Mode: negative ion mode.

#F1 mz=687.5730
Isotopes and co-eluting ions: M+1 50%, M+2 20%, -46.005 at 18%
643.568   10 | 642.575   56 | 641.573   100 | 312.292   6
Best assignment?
Reads as inorganic or metal-containing ion. Confidence 0.80. Elutes at 10.5 min.

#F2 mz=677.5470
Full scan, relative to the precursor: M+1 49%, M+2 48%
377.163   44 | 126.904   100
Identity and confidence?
Reads as inorganic or metal-containing ion. This scan alone may not settle the call. Confidence 0.78. Elutes at 10.6 min.

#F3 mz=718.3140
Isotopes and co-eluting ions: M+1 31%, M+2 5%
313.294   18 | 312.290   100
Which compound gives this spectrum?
No formula scored well. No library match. Elutes at 10.7 min.

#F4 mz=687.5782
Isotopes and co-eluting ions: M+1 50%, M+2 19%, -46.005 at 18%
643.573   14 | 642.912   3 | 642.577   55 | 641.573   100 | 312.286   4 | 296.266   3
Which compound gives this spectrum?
Reads as inorganic or metal-containing ion. Confidence 0.80. Elutes at 10.5 min.

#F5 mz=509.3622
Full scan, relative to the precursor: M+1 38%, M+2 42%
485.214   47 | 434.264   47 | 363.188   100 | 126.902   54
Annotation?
Ion formula probably C33H49O4-. This scan alone may not settle the call. Some main peaks are unassigned, so the spectrum may be mixed. Elutes at 10.4 min.

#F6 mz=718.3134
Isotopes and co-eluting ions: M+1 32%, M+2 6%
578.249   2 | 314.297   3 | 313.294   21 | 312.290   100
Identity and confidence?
No formula scored well. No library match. Elutes at 10.6 min.

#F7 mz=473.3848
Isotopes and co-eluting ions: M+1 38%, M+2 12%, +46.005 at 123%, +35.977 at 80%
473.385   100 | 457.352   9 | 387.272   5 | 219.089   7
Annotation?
Ion formula probably C27H53O6-. This scan alone may not settle the call. Elutes at 10.5 min.

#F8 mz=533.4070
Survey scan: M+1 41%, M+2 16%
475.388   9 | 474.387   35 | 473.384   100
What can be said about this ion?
Ion formula probably C29H57O8-. This ion alone may not settle the call. Confidence 0.69. Elutes at 10.4 min.
Peaks:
  473.384 C27H53O6- loss of C2H4O2

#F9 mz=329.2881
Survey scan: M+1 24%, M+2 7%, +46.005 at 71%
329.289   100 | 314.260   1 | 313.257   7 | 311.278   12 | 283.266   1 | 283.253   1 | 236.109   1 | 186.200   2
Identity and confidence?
Ion formula probably C20H41OS-. This scan alone may not settle the call. Confidence 0.70. Elutes at 10.4 min.
Peaks:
  329.289 precursor
  313.257 C19H37OS- loss of CH4
  311.278 C20H39S- loss of H2O

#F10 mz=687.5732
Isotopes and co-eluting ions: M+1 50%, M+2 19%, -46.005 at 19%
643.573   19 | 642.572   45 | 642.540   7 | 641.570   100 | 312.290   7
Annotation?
Reads as inorganic or metal-containing ion. Confidence 0.80. Elutes at 10.6 min.

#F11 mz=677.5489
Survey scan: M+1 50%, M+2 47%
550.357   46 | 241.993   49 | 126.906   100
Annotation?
Reads as inorganic or metal-containing ion. This scan alone may not settle the call. Confidence 0.78. Elutes at 10.5 min.

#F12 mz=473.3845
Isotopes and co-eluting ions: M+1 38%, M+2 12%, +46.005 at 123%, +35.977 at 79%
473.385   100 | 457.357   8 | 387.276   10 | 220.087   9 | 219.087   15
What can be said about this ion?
Ion formula probably C27H53O6-. This scan alone may not settle the call. Confidence 0.82. Elutes at 10.5 min.
Peaks:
  473.385 precursor
  387.276 C21H39O6- loss of C6H14
  219.087 C9H15O6-

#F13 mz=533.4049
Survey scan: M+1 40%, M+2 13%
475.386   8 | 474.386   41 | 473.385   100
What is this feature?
Ion formula probably C29H57O8-. This ion alone may not settle the call. Confidence 0.60. Elutes at 10.6 min.
Peaks:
  473.385 C27H53O6- loss of C2H4O2

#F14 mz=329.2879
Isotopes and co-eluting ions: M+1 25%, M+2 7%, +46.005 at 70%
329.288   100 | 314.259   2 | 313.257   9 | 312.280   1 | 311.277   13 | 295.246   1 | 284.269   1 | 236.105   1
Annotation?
Ion formula probably C20H41OS-. This scan alone may not settle the call. Confidence 0.70. Elutes at 10.5 min.
Peaks:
  329.288 precursor
  313.257 C19H37OS- loss of CH4
  311.277 C20H39S- loss of H2O
  295.246 C19H35S- loss of CH6O

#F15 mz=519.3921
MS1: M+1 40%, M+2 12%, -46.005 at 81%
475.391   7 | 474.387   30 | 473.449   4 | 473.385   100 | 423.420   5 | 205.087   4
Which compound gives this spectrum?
The ion is C28H55O8-. This scan alone may not settle the call. Confidence 0.96. Elutes at 10.5 min.
Peaks:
  473.385 C27H53O6- loss of CH2O2
  205.087 C12H13O3-

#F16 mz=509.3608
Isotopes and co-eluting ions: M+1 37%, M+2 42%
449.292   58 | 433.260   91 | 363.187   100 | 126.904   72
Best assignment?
Ion formula probably C27H54ClO6-. This ion alone may not settle the call. Some main peaks are unassigned, so the spectrum may be mixed. Elutes at 10.5 min.

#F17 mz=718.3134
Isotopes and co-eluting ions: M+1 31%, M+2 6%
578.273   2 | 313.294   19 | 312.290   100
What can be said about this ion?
No formula scored well. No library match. Elutes at 10.7 min.

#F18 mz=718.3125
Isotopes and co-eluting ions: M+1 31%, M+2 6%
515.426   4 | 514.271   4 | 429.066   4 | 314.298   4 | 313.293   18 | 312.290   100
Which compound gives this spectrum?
Tentative formulas, best first: C33H52NO14S- (91% of fragment height). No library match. Elutes at 10.6 min.

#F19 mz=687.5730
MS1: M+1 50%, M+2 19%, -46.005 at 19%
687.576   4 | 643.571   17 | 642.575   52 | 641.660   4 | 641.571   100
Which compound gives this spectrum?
Reads as inorganic or metal-containing ion. Confidence 0.80. Elutes at 10.6 min.

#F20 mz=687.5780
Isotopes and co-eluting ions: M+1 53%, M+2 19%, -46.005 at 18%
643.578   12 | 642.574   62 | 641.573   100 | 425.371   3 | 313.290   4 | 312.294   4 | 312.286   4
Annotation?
Reads as inorganic or metal-containing ion. Confidence 0.80. Elutes at 10.5 min.

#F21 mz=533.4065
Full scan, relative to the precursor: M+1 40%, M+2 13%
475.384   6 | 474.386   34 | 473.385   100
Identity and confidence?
Ion formula probably C29H57O8-. This ion alone may not settle the call. Confidence 0.57. Elutes at 10.5 min.
Peaks:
  473.385 C27H53O6- loss of C2H4O2

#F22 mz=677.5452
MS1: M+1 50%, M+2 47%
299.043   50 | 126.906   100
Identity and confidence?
Reads as inorganic or metal-containing ion. This scan alone may not settle the call. Confidence 0.78. Elutes at 10.5 min.

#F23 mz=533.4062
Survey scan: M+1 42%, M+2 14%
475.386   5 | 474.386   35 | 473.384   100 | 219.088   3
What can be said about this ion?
Ion formula probably C29H57O8-. This ion alone may not settle the call. Confidence 0.72. Elutes at 10.5 min.
Peaks:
  473.384 C27H53O6- loss of C2H4O2

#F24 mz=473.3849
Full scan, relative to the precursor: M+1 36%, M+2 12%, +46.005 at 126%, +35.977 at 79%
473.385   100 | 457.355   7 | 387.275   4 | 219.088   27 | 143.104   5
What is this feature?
Ion formula probably C27H53O6-. This scan alone may not settle the call. Confidence 0.82. Elutes at 10.4 min.
Peaks:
  473.385 precursor
  457.355 C26H49O6- loss of CH4
  387.275 C21H39O6- loss of C6H14
  219.088 C9H15O6-

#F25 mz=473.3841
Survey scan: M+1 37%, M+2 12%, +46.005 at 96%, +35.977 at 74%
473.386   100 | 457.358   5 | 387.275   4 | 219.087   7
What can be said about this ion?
Ion formula probably C27H53O6-. This scan alone may not settle the call. Confidence 0.82. Elutes at 10.6 min.
Peaks:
  473.386 precursor
  387.275 C21H39O6- loss of C6H14
  219.087 C9H15O6-

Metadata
Mass spectrometer: Bruker timsTOF
Run type: blank
Study: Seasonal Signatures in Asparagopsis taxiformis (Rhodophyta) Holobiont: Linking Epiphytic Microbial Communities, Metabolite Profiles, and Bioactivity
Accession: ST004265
